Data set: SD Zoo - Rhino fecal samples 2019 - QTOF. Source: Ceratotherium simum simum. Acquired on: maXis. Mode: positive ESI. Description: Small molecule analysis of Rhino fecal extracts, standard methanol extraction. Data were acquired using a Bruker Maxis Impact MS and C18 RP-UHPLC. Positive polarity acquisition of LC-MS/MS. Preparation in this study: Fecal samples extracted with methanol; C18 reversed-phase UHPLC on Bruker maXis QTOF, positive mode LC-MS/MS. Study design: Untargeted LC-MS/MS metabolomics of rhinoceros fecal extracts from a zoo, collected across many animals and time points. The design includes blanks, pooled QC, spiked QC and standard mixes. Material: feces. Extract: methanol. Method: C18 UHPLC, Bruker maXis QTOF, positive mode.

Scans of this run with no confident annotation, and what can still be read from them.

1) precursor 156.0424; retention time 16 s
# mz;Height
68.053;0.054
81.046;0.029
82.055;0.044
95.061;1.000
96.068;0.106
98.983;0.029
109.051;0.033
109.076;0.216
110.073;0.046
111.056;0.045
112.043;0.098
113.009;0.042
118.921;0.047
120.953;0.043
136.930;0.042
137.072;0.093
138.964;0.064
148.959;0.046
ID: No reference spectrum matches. No formula scored well.

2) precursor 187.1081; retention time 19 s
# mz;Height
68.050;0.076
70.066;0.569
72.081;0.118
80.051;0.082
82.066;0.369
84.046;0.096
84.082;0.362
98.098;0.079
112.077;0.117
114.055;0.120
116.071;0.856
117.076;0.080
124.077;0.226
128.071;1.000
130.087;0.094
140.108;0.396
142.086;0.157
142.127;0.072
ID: The ion is C8H15N2O3+. This scan alone may not settle the call. Confidence 0.98.
Structure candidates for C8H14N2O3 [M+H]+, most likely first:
  Alanyl-proline, CC(N)C(=O)N1CCCC1C(=O)O: 0.24
  other: 0.76
Peaks:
  68.050 C4H6N+
  70.066 C4H8N+
  72.081 C4H10N+
  80.051 C5H6N+
  82.066 C5H8N+
  84.046 C4H6NO+
  84.082 C5H10N+
  98.098 C6H12N+
  112.077 C6H10NO+
  114.055 C5H8NO2+
  116.071 C5H10NO2+
  124.077 C7H10NO+
  128.071 C6H10NO2+
  130.087 C6H12NO2+

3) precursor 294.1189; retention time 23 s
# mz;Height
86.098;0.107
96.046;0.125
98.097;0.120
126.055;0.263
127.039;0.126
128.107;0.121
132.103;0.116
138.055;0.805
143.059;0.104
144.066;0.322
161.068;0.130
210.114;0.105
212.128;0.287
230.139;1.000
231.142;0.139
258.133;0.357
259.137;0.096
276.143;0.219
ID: The ion is C11H20NO8+.

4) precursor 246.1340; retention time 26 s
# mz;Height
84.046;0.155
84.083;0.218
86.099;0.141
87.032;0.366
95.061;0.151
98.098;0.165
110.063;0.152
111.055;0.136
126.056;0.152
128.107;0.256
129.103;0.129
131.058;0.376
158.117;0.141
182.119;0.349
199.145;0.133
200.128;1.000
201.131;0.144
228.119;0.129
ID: The ion is C11H20NO5+. This scan alone may not settle the call.

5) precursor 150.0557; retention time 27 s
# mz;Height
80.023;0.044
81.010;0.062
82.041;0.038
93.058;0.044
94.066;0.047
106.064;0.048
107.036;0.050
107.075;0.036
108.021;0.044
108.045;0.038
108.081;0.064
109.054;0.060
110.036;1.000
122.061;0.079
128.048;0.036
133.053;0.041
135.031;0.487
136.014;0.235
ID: Ion formula probably C8H8NO2+.

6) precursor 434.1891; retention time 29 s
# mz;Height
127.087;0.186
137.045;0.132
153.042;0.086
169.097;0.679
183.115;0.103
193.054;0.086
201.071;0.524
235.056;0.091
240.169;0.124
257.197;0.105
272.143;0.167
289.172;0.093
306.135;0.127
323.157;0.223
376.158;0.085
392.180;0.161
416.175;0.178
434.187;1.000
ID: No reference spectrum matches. No formula scored well. Precursor loses C2H2O to 392.180.

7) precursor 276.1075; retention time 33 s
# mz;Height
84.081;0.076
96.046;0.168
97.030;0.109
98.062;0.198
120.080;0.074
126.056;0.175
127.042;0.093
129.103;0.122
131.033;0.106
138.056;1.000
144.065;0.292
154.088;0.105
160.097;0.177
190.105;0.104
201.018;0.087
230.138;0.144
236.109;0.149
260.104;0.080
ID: Ion formula probably C11H18NO7+. Confidence 0.70.
Structure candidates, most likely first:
  N-Acetylmuramic Acid, CC(=O)NC1C(O)OC(CO)C(O)C1OC(C)C(=O)O as [M+H-H2O]+: 0.30
  (5-acetamido-3,4,6-trihydroxyoxan-2-yl)methyl prop-2-enoate, C=CC(=O)OCC1OC(O)C(NC(C)=O)C(O)C1O as [M+H]+: 0.03
  other: 0.67
Peaks:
  84.081 C5H10N+
  96.046 C5H6NO+
  97.030 C5H5O2+
  98.062 C5H8NO+
  126.056 C6H8NO2+
  138.056 C7H8NO2+
  154.088 C8H12NO2+
  160.097 C7H14NO3+

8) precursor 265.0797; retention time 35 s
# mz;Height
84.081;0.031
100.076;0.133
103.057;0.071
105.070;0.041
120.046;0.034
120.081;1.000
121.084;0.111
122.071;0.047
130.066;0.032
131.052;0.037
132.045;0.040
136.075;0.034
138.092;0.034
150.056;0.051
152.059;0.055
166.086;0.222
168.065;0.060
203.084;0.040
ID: Tentatively 5-Methyl-3-deoxyuridine, Cc1cn(C2OC(CO)CC2O)c(=O)[nH]c1=O or a related isomer (C10H14N2O5, [M+Na]+). This ion alone may not settle the call. Confidence 0.67.
Peaks:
  100.076 C5H10NO+
  105.070 C8H9+
  120.081 C8H10N+
  132.045 C8H6NO+
  150.056 C8H8NO2+
  168.065 C6H11NNaO3+

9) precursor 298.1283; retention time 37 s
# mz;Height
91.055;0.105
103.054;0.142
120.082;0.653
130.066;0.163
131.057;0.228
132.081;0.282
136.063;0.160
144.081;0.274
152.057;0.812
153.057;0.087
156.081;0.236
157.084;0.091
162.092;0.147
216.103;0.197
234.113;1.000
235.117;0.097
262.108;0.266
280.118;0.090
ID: C14H20NO6+; most likely C14H19NO6 as [M+H]+. No structure assigned. Likely class: Carboxylic acids and derivatives. This scan alone may not settle the call. Confidence 0.89.
Structure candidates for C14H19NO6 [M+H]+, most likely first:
  O=C(O)C(Cc1ccccc1)NCC1(O)OCC(O)C1O: 0.23
  O=CC(NC(Cc1ccccc1)C(=O)O)C(O)C(O)CO (in silico): 0.04
  other: 0.73
Peaks:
  91.055 C7H7+
  103.054 C8H7+
  120.082 C8H10N+
  130.066 C9H8N+
  132.081 C9H10N+
  144.081 C10H10N+
  152.057 C4H10NO5+
  162.092 C10H12NO+
  216.103 C13H14NO2+
  234.113 C13H16NO3+
  262.108 C14H16NO4+
  280.118 C14H18NO5+

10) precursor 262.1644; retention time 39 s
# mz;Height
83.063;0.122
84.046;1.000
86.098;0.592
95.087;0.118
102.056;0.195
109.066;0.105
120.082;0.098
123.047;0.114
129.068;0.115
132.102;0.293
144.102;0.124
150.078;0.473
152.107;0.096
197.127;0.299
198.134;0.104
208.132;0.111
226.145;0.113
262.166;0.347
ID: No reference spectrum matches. Candidate ion formulas, none certain: C12H24NO5+ (score 0.79, explains 67%). If right, neutral C12H23NO5, [M+H]+. Assuming C12H24NO5+: peaks explained: 226.145 C12H20NO3+, 152.107 C9H14NO+, 150.078 C5H12NO4+, 144.102 C7H14NO2+, 132.102 C6H14NO2+, 120.082 C8H10N+, 109.066 C7H9O+, 102.056 C4H8NO2+, 95.087 C7H11+, 86.098 C5H12N+, 84.046 C4H6NO+. Precursor loses 2 H2O to 226.145, 3 H2O to 208.132.

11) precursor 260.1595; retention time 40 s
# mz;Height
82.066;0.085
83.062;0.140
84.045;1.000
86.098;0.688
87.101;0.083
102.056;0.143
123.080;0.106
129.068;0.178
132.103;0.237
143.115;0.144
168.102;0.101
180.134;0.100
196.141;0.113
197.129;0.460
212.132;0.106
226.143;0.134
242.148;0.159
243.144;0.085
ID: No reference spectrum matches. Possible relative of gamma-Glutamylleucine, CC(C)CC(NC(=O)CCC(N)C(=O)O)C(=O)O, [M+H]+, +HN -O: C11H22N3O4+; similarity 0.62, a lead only. Candidate ion formulas, none certain: C11H22N3O4+ (score 0.21, explains 72%). Small ions: 86.098 C5H12N+, 84.045 C4H6NO+. Often a marker: 86.098 (leucine or isoleucine immonium), 84.045 (glutamate or glutamine fragment); isomers are possible.

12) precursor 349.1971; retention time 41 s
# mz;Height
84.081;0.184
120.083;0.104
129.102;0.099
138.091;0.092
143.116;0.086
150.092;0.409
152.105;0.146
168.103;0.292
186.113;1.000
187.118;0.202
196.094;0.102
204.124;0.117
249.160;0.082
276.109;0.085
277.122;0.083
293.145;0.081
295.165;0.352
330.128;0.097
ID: C15H29N2O7+; most likely C15H28N2O7 as [M+H]+. No structure assigned. Confidence 0.81.
Peaks:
  84.081 C5H10N+
  120.083 C8H10N+
  150.092 C9H12NO+
  168.103 C9H14NO2+
  186.113 C9H16NO3+
  204.124 C9H18NO4+
  249.160 C14H21N2O2+
  276.109 C11H18NO7+

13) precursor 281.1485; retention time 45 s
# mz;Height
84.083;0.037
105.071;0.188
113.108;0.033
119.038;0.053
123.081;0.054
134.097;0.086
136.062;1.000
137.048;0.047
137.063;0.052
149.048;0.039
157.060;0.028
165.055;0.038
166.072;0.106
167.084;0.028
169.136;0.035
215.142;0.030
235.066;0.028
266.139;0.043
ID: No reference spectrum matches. No formula scored well. Small ions: 134.097 C9H12N+.

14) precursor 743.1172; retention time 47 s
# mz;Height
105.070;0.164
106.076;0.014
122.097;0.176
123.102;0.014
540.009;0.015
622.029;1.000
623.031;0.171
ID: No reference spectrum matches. No formula scored well. Small ions: 122.097 C8H12N+, 105.070 C8H9+.

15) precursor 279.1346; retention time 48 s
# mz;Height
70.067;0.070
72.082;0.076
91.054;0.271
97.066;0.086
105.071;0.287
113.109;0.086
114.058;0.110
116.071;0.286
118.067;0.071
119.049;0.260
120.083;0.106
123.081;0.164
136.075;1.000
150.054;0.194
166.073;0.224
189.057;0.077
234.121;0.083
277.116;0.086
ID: C14H19N2O4+; most likely C14H18N2O4 as [M+H]+. No structure assigned.

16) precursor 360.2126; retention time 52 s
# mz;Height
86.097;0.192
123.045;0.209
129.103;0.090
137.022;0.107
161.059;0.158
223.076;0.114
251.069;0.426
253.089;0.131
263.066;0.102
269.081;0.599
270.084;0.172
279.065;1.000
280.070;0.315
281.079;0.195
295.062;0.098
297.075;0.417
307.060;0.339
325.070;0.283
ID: Ion formula probably C16H30N3O6+. The call may need more than this one scan. Some main peaks are unassigned, so the spectrum may be mixed.

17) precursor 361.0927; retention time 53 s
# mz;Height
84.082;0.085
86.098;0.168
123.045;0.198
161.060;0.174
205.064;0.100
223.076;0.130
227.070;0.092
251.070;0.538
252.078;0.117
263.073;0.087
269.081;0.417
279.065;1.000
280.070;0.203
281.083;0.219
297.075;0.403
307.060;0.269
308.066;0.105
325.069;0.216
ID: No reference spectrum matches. No formula scored well. Precursor loses 3 H2O to 307.060. Small ions: 86.098 C5H12N+, 84.082 C5H10N+. Often a marker: 86.098 (leucine or isoleucine immonium); isomers are possible.

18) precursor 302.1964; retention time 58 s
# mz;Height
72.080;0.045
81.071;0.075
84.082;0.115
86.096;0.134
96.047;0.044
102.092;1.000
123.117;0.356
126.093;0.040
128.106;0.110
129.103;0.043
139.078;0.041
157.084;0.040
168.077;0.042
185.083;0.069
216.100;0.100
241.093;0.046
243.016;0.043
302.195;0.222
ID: C15H28NO5+; most likely C15H27NO5 as [M+H]+. No structure assigned. Confidence 0.83.
Structure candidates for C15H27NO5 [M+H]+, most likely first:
  CC1(C)CC(O)CC(C)(C)N1CCOC(=O)CCC(=O)O: 0.23
  CC1(C)CC(OC(=O)CCC(=O)O)CC(C)(C)N1CCO: 0.17
  other: 0.60
Peaks:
  72.080 C4H10N+
  81.071 C6H9+
  84.082 C5H10N+
  86.096 C5H12N+
  102.092 C5H12NO+
  123.117 C9H15+
  126.093 C7H12NO+
  185.083 C9H13O4+
  302.195 precursor

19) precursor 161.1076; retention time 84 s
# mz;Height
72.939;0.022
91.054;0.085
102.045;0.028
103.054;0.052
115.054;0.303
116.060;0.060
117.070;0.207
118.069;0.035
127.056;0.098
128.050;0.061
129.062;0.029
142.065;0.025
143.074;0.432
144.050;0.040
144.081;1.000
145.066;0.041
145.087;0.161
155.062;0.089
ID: Likely Tryptamine, NCCc1c[nH]c2ccccc12 (C10H12N2, [M+H]+).

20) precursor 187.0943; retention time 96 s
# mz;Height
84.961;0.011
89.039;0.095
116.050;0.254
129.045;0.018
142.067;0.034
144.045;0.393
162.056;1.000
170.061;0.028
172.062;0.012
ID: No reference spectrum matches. No formula scored well.

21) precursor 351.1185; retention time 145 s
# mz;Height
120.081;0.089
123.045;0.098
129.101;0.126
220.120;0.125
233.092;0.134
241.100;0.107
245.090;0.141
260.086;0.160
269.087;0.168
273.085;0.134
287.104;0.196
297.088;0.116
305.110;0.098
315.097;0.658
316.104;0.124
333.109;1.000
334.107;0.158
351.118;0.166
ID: C16H19N2O7+; most likely C16H18N2O7 as [M+H]+. No structure assigned. Confidence 0.85.
Peaks:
  120.081 C8H10N+
  241.100 C14H13N2O2+
  245.090 C10H15NO6+•
  273.085 C11H15NO7+•
  287.104 C15H15N2O4+
  297.088 C16H13N2O4+
  333.109 C16H17N2O6+
  351.118 precursor

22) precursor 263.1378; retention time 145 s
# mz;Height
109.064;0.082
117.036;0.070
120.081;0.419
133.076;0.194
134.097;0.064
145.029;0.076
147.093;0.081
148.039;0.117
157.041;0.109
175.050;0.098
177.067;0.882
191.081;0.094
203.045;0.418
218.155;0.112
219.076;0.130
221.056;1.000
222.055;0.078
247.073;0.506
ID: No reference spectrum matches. No formula scored well. Small ions: 134.097 C9H12N+, 120.081 C8H10N+. Often a marker: 120.081 (phenylalanine immonium); isomers are possible.

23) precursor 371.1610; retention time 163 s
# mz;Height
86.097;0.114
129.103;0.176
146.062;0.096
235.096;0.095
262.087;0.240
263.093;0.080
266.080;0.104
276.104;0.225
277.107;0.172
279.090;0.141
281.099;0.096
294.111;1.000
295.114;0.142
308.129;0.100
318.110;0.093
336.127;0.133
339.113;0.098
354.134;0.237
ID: Ion formula probably C20H23N2O5+. This scan alone may not settle the call. Confidence 0.78.
Peaks:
  86.097 C5H12N+
  129.103 C6H13N2O+
  146.062 C9H8NO+
  262.087 C17H12NO2+
  276.104 C18H14NO2+
  277.107 C15H17O5+
  279.090 C17H13NO3+•
  308.129 C19H18NO3+
  336.127 C20H18NO4+
  354.134 C20H20NO5+

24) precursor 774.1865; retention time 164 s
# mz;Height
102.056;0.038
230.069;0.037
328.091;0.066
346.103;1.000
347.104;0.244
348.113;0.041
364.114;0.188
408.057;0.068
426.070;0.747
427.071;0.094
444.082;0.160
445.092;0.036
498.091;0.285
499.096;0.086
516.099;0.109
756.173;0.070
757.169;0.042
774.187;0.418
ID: Tentatively CC(OP(=O)(O)OCC(O)C(O)C(O)Cn1c2cc(=O)ccc-2cc2c(O)nc(O)nc21)C(=O)NC(CCC(=O)NC(CCC(=O)O)C(=O)O)C(=O)O (C29H36N5O18P, [M+H]+). Likely class: Carboxylic acids and derivatives. Confidence 0.56.
Structure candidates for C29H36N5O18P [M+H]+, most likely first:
  CC(OP(=O)(O)OCC(O)C(O)C(O)Cn1c2cc(=O)ccc-2cc2c(O)nc(O)nc21)C(=O)NC(CCC(=O)NC(CCC(=O)O)C(=O)O)C(=O)O: 0.56
  other: 0.44
Peaks:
  757.169 C29H34N4O18P+
  774.187 precursor

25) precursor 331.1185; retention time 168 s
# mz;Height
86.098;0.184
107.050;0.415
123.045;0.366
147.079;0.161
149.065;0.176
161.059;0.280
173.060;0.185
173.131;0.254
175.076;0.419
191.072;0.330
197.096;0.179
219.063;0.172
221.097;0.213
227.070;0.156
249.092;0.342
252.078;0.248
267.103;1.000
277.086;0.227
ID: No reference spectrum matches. No formula scored well. Precursor loses CH2O2 + H2O to 267.103. Small ions: 86.098 C5H12N+. Often a marker: 86.098 (leucine or isoleucine immonium); isomers are possible.
